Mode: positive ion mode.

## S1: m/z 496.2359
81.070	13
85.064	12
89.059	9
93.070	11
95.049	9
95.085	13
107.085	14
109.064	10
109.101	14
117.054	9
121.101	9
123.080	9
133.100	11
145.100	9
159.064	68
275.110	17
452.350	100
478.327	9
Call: Ion C21H38NO12+, likely [M+NH4]+ of C21H34O12; structure open. Confidence 0.92. RT = 7.2 min.
Annotated peaks: m/z 81.070 C6H9+ | m/z 85.064 C5H9O+ | m/z 89.059 C4H9O2+ | m/z 93.070 C7H9+ | m/z 95.049 C6H7O+ | m/z 95.085 C7H11+ | m/z 107.085 C8H11+ | m/z 109.064 C7H9O+ | m/z 109.101 C8H13+ | m/z 117.054 C5H9O3+ | m/z 121.101 C9H13+ | m/z 123.080 C8H11O+ | m/z 133.100 C10H13+ | m/z 145.100 C11H13+ | m/z 159.064 C7H11O4+ | m/z 275.110 C12H19O7+

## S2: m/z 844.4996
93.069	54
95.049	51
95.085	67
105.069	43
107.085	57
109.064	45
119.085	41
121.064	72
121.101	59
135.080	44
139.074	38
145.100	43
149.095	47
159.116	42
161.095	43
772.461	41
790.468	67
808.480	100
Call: Losses from the precursor: 2 H2O to 808.480, 3 H2O to 790.468. Low-mass fragments fit 159.116 C12H15+, 149.095 C10H13O+, 145.100 C11H13+, 135.080 C9H11O+, 121.101 C9H13+, 121.064 C8H9O+, 119.085 C9H11+, 109.064 C7H9O+, 107.085 C8H11+, 105.069 C8H9+, 95.085 C7H11+, 95.049 C6H7O+, 93.069 C7H9+. RT = 7.2 min

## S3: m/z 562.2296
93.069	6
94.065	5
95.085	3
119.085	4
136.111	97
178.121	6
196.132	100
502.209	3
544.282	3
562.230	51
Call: Ranked ion formulas (unconfirmed): C21H40NO16+ (score 0.76, explains 94%); C34H32N3O5+ (score 0.08, explains 94%). Under C21H40NO16+: main product ions: 196.132 C11H18NO2+, 178.121 C11H16NO+, 119.085 C9H11+, 93.069 C7H9+. RT = 7.2 min

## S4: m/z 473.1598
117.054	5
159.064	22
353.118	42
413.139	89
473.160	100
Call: Tentatively CC(=O)OCC(COC(C)=O)OCC(COC(COC(C)=O)COC(C)=O)OC(C)=O or a related isomer (C19H30O12, [M+Na]+). Class: Carboxylic acids and derivatives. Confidence 0.51. RT = 7.2 min.
Annotated peaks: m/z 117.054 C5H9O3+ | m/z 159.064 C7H11O4+ | m/z 353.118 C15H22NaO8+ | m/z 413.139 C17H26NaO10+ | m/z 473.160 C19H30NaO12+ (precursor)
Candidates for C19H30O12 [M+Na]+, with the chance of each: CC(=O)OCC(COC(C)=O)OCC(COC(COC(C)=O)COC(C)=O)OC(C)=O (0.23) | CC(=O)OCC(COCC(COC(C)=O)OC(COC(C)=O)COC(C)=O)OC(C)=O (0.12) | CC(=O)OCC(COCC(COCC(COC(C)=O)OC(C)=O)OC(C)=O)OC(C)=O (in silico) (0.03) | CC(=O)OCC(COCC(COC(C)=O)OC(C)=O)OCC(COC(C)=O)OC(C)=O (in silico) (0.03) | not listed (0.59)

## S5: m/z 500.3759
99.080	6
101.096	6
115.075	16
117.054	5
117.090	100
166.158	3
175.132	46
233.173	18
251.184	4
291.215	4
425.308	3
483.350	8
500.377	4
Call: [M+NH4]+ of C24H50O9, probably PPG (8), CC(O)COC(C)COC(C)COC(C)COC(C)COC(C)COC(C)COC(C)CO. Confidence 0.77. RT = 7.3 min.
Annotated peaks: m/z 99.080 C6H11O+ | m/z 101.096 C6H13O+ | m/z 115.075 C6H11O2+ | m/z 117.054 C5H9O3+ | m/z 117.090 C6H13O2+ | m/z 175.132 C9H19O3+ | m/z 233.173 C12H25O4+ | m/z 483.350 C24H51O9+ | m/z 500.377 C24H54NO9+ (precursor)
Candidates for C24H50O9 [M+NH4]+, with the chance of each: PPG (8), CC(O)COC(C)COC(C)COC(C)COC(C)COC(C)COC(C)COC(C)CO (0.77) | OCCCOCCCOCCCOCCCOCCCOCCCOCCCOCCCO (0.05) | CC(O)COC(C)COC(C)COC(C)COCC(C)OCC(C)OCC(C)OCC(C)O (0.04) | not listed (0.14)

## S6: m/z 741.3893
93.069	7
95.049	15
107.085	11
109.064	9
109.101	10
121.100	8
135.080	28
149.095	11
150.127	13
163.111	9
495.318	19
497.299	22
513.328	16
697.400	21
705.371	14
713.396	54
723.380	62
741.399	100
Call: Losses from the precursor: H2O to 723.380, CO to 713.396, CO2 to 697.400. Low-mass fragments fit 163.111 C11H15O+, 150.127 C10H16N+, 149.095 C10H13O+, 135.080 C9H11O+, 121.100 C9H13+, 109.101 C8H13+, 109.064 C7H9O+, 107.085 C8H11+, 95.049 C6H7O+, 93.069 C7H9+. Ranked ion formulas (unconfirmed): C40H57N2O11+ (score 0.30, explains 100%). RT = 7.3 min

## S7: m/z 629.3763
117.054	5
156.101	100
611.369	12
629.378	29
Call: Ranked ion formulas (unconfirmed): C35H53N2O8+ (score 0.77, explains 88%); C32H57N2O8S+ (score 0.21, explains 97%). The first would be C35H52N2O8 as [M+H]+. Under C35H53N2O8+: assigned ions: 156.101 C8H14NO2+, 117.054 C5H9O3+. RT = 7.4 min

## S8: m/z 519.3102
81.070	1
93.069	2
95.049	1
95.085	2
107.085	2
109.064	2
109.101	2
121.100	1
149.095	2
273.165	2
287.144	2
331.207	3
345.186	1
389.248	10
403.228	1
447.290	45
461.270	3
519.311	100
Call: Ion C24H48NaO10+, likely [M+Na]+ of C24H48O10; structure open. This ion alone may not settle the call. Confidence 0.89. RT = 7.4 min.
Annotated peaks: m/z 287.144 C12H24NaO6+ | m/z 331.207 C15H32NaO6+ | m/z 389.248 C18H38NaO7+ | m/z 447.290 C21H44NaO8+ | m/z 461.270 C21H42NaO9+ | m/z 519.311 C24H48NaO10+ (precursor)

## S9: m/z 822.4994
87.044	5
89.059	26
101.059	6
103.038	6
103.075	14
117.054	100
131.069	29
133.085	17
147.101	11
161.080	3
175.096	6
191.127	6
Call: Low-mass fragments fit 147.101 C7H15O3+, 133.085 C6H13O3+, 131.069 C6H11O3+, 117.054 C5H9O3+, 103.075 C5H11O2+, 103.038 C4H7O3+, 101.059 C5H9O2+, 89.059 C4H9O2+, 87.044 C4H7O2+. RT = 7.4 min

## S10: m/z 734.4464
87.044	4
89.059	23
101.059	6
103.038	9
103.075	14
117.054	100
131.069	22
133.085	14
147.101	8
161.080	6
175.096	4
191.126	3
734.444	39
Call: Low-mass fragments fit 161.080 C7H13O4+, 147.101 C7H15O3+, 133.085 C6H13O3+, 131.069 C6H11O3+, 117.054 C5H9O3+, 103.075 C5H11O2+, 103.038 C4H7O3+, 101.059 C5H9O2+, 89.059 C4H9O2+. RT = 7.4 min

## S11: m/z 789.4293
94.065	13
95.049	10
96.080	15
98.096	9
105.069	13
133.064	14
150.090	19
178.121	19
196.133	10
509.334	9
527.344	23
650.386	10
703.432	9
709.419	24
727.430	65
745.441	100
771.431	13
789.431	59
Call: Losses from the precursor: CO2 to 745.441. Low-mass fragments fit 150.090 C9H12NO+, 105.069 C8H9+, 98.096 C6H12N+, 96.080 C6H10N+, 95.049 C6H7O+, 94.065 C6H8N+. RT = 7.5 min

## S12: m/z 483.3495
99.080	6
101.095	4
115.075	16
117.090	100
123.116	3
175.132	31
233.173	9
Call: Tentatively PPG (8), CC(O)COC(C)COC(C)COC(C)COC(C)COC(C)COC(C)COC(C)CO (C24H50O9, [M+H]+). Confidence 0.63. RT = 7.5 min.
Annotated peaks: m/z 99.080 C6H11O+ | m/z 101.095 C6H13O+ | m/z 115.075 C6H11O2+ | m/z 117.090 C6H13O2+ | m/z 175.132 C9H19O3+ | m/z 233.173 C12H25O4+
Candidates for C24H50O9 [M+H]+, with the chance of each: PPG (8), CC(O)COC(C)COC(C)COC(C)COC(C)COC(C)COC(C)COC(C)CO (0.63) | CC(O)COC(C)COC(C)COC(C)COCC(C)OCC(C)OCC(C)OCC(C)O (0.06) | OCCCOCCCOCCCOCCCOCCCOCCCOCCCOCCCO (0.06) | not listed (0.25)

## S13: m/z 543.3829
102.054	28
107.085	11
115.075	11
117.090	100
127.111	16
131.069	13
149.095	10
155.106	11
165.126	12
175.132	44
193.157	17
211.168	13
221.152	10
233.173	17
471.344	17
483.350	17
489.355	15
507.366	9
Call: Low-mass fragments fit 165.126 C11H17O+, 155.106 C9H15O2+, 149.095 C10H13O+, 131.069 C6H11O3+, 127.111 C8H15O+, 117.090 C6H13O2+, 115.075 C6H11O2+, 107.085 C8H11+, 102.054 C4H8NO2+. RT = 7.6 min

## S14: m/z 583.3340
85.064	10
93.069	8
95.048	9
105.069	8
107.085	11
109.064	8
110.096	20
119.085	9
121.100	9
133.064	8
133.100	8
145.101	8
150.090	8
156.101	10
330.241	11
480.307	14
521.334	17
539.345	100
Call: Ion C33H47N2O7+, likely [M+H]+ of C33H46N2O7; structure open. Confidence 0.74. RT = 7.6 min.
Annotated peaks: m/z 85.064 C5H9O+ | m/z 93.069 C7H9+ | m/z 95.048 C6H7O+ | m/z 105.069 C8H9+ | m/z 107.085 C8H11+ | m/z 109.064 C7H9O+ | m/z 110.096 C7H12N+ | m/z 119.085 C9H11+ | m/z 121.100 C9H13+ | m/z 133.064 C9H9O+ | m/z 133.100 C10H13+ | m/z 145.101 C11H13+ | m/z 150.090 C9H12NO+ | m/z 156.101 C8H14NO2+ | m/z 330.241 C21H32NO2+ | m/z 480.307 C30H42NO4+ | m/z 521.334 C32H45N2O4+ | m/z 539.345 C32H47N2O5+

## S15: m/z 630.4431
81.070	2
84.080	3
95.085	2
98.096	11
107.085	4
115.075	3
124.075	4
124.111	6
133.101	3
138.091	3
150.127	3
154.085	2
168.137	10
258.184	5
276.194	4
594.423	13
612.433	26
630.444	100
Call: Ion C36H60N3O6+, likely [M+H]+ of C36H59N3O6; structure open. Confidence 0.87. RT = 7.6 min.
Annotated peaks: m/z 81.070 C6H9+ | m/z 84.080 C5H10N+ | m/z 95.085 C7H11+ | m/z 98.096 C6H12N+ | m/z 107.085 C8H11+ | m/z 115.075 C6H11O2+ | m/z 124.075 C7H10NO+ | m/z 124.111 C8H14N+ | m/z 133.101 C10H13+ | m/z 138.091 C8H12NO+ | m/z 150.127 C10H16N+ | m/z 154.085 C8H12NO2+ | m/z 168.137 C10H18NO+ | m/z 258.184 C17H24NO+ | m/z 276.194 C17H26NO2+ | m/z 594.423 C36H56N3O4+ | m/z 612.433 C36H58N3O5+ | m/z 630.444 C36H60N3O6+ (precursor)

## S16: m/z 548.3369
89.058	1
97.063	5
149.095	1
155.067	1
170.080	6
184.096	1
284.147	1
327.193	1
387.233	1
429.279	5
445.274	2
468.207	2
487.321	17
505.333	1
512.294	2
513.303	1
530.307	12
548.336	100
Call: Tentative composition C27H50NO10+. This scan alone may not settle the call. RT = 7.6 min

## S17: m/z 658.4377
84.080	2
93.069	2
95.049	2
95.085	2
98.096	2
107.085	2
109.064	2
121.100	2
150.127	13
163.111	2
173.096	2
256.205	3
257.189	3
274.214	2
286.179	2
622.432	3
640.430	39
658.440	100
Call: Tentative composition C37H60N3O7+. Confidence 0.51. RT = 7.6 min.
Annotated peaks: m/z 84.080 C5H10N+ | m/z 93.069 C7H9+ | m/z 95.049 C6H7O+ | m/z 95.085 C7H11+ | m/z 98.096 C6H12N+ | m/z 107.085 C8H11+ | m/z 109.064 C7H9O+ | m/z 121.100 C9H13+ | m/z 150.127 C10H16N+ | m/z 163.111 C11H15O+ | m/z 173.096 C12H13O+ | m/z 256.205 C18H26N+ | m/z 257.189 C18H25O+ | m/z 274.214 C18H28NO+ | m/z 286.179 C18H24NO2+ | m/z 640.430 C37H58N3O6+ | m/z 658.440 C37H60N3O7+ (precursor)

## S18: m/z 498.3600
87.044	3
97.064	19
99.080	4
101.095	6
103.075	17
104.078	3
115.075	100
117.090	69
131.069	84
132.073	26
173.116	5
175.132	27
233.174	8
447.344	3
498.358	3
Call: Ion C24H52NO9+, likely [M+NH4]+ of C24H48O9; structure open. Confidence 0.74. RT = 7.6 min.
Annotated peaks: m/z 97.064 C6H9O+ | m/z 99.080 C6H11O+ | m/z 101.095 C6H13O+ | m/z 103.075 C5H11O2+ | m/z 115.075 C6H11O2+ | m/z 117.090 C6H13O2+ | m/z 131.069 C6H11O3+ | m/z 173.116 C9H17O3+ | m/z 175.132 C9H19O3+ | m/z 233.174 C12H25O4+ | m/z 498.358 C24H52NO9+ (precursor)

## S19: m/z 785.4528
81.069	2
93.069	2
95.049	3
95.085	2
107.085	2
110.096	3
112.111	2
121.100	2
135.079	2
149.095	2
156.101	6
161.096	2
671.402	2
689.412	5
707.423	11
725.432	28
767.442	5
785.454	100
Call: Tentative composition C43H65N2O11+. Confidence 0.64. RT = 7.6 min.
Annotated peaks: m/z 81.069 C6H9+ | m/z 93.069 C7H9+ | m/z 95.049 C6H7O+ | m/z 95.085 C7H11+ | m/z 107.085 C8H11+ | m/z 110.096 C7H12N+ | m/z 112.111 C7H14N+ | m/z 121.100 C9H13+ | m/z 135.079 C9H11O+ | m/z 149.095 C10H13O+ | m/z 156.101 C8H14NO2+ | m/z 161.096 C11H13O+ | m/z 671.402 C41H55N2O6+ | m/z 689.412 C41H57N2O7+ | m/z 707.423 C41H59N2O8+ | m/z 725.432 C41H61N2O9+ | m/z 767.442 C43H63N2O10+ | m/z 785.454 C43H65N2O11+ (precursor)

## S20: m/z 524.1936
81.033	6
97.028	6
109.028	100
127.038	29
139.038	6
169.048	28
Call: Tentatively CC(=O)OCC(COC(C)=O)OC1OC(COC(C)=O)C(OC(C)=O)C(OC(C)=O)C1OC(C)=O or a related isomer (C21H30O14, [M+NH4]+). Confidence 0.52. RT = 7.7 min.
Annotated peaks: m/z 81.033 C5H5O+ | m/z 97.028 C5H5O2+ | m/z 109.028 C6H5O2+ | m/z 127.038 C6H7O3+ | m/z 139.038 C7H7O3+ | m/z 169.048 C8H9O4+
Candidates for C21H30O14 [M+NH4]+, with the chance of each: CC(=O)OCC(COC(C)=O)OC1OC(COC(C)=O)C(OC(C)=O)C(OC(C)=O)C1OC(C)=O (0.24) | CC(=O)OCC(COC1OC(COC(C)=O)C(OC(C)=O)C(OC(C)=O)C1OC(C)=O)OC(C)=O (0.12) | not listed (0.64)

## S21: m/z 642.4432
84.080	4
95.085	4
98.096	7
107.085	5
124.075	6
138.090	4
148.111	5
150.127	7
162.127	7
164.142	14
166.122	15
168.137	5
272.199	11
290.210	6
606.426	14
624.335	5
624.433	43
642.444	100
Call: Tentative composition C37H60N3O6+. Confidence 0.54. RT = 7.7 min.
Annotated peaks: m/z 84.080 C5H10N+ | m/z 95.085 C7H11+ | m/z 98.096 C6H12N+ | m/z 107.085 C8H11+ | m/z 124.075 C7H10NO+ | m/z 138.090 C8H12NO+ | m/z 148.111 C10H14N+ | m/z 150.127 C10H16N+ | m/z 162.127 C11H16N+ | m/z 164.142 C11H18N+ | m/z 166.122 C10H16NO+ | m/z 168.137 C10H18NO+ | m/z 272.199 C18H26NO+ | m/z 290.210 C18H28NO2+ | m/z 624.433 C37H58N3O5+ | m/z 642.444 C37H60N3O6+ (precursor)

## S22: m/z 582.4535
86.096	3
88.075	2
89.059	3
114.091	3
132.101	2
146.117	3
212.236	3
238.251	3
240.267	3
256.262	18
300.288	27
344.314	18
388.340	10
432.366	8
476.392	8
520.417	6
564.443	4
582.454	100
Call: Losses from the precursor: H2O to 564.443. Ranked ion formulas (unconfirmed): C30H64NO9+ (score 0.83, explains 100%). The first would be C30H63NO9 as [M+H]+. Under C30H64NO9+: fragments: 564.443 C30H62NO8+, 520.417 C28H58NO7+, 476.392 C26H54NO6+, 432.366 C24H50NO5+, 388.340 C22H46NO4+, 344.314 C20H42NO3+, 300.288 C18H38NO2+, 256.262 C16H34NO+, 240.267 C16H34N+, 238.251 C16H32N+, 212.236 C14H30N+, 146.117 C7H16NO2+, 132.101 C6H14NO2+, 114.091 C6H12NO+, 89.059 C4H9O2+, 88.075 C4H10NO+, 86.096 C5H12N+. RT = 7.7 min

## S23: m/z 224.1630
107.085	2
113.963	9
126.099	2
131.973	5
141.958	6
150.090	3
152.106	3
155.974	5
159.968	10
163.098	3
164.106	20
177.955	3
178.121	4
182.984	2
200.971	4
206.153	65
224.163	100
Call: Ion C13H22NO2+, likely [M+H]+ of C13H21NO2; structure open. Confidence 0.85. RT = 7.7 min.
Annotated peaks: m/z 150.090 C9H12NO+ | m/z 152.106 C9H14NO+ | m/z 164.106 C10H14NO+ | m/z 178.121 C11H16NO+ | m/z 206.153 C13H20NO+ | m/z 224.163 C13H22NO2+ (precursor)

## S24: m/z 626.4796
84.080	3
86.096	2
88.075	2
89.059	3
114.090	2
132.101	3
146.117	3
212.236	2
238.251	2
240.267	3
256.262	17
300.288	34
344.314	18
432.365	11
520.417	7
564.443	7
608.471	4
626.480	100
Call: Tentative composition C32H68NO10+. Confidence 0.70. RT = 7.7 min.
Annotated peaks: m/z 84.080 C5H10N+ | m/z 86.096 C5H12N+ | m/z 88.075 C4H10NO+ | m/z 89.059 C4H9O2+ | m/z 114.090 C6H12NO+ | m/z 132.101 C6H14NO2+ | m/z 146.117 C7H16NO2+ | m/z 212.236 C14H30N+ | m/z 238.251 C16H32N+ | m/z 240.267 C16H34N+ | m/z 256.262 C16H34NO+ | m/z 300.288 C18H38NO2+ | m/z 344.314 C20H42NO3+ | m/z 432.365 C24H50NO5+ | m/z 520.417 C28H58NO7+ | m/z 564.443 C30H62NO8+ | m/z 608.471 C32H66NO9+ | m/z 626.480 C32H68NO10+ (precursor)
Candidates for C32H67NO10 [M+H]+, with the chance of each: CCCCCCCCCCCCN(CCOCCO)CCOCCOCCOCCOCCOCCOCCOCCO (in silico) (0.14) | not listed (0.86)

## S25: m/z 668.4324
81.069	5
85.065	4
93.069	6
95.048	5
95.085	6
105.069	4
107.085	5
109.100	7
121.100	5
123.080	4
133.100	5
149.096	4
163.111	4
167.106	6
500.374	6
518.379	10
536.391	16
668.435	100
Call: Tentative composition C36H62NO10+. Confidence 0.84. RT = 7.7 min.
Annotated peaks: m/z 81.069 C6H9+ | m/z 85.065 C5H9O+ | m/z 93.069 C7H9+ | m/z 95.048 C6H7O+ | m/z 95.085 C7H11+ | m/z 105.069 C8H9+ | m/z 107.085 C8H11+ | m/z 109.100 C8H13+ | m/z 121.100 C9H13+ | m/z 123.080 C8H11O+ | m/z 133.100 C10H13+ | m/z 149.096 C10H13O+ | m/z 163.111 C11H15O+ | m/z 167.106 C10H15O2+ | m/z 518.379 C31H52NO5+ | m/z 536.391 C31H54NO6+ | m/z 668.435 C36H62NO10+ (precursor)

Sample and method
Source given for the study: environmental samples
Mass spectrometer: Q Exactive
Preparation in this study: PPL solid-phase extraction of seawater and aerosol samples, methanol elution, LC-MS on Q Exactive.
Time: bloom 2B
Extract: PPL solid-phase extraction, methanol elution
Project: IIN - MART2018 Sea Spray Aerosol
MassIVE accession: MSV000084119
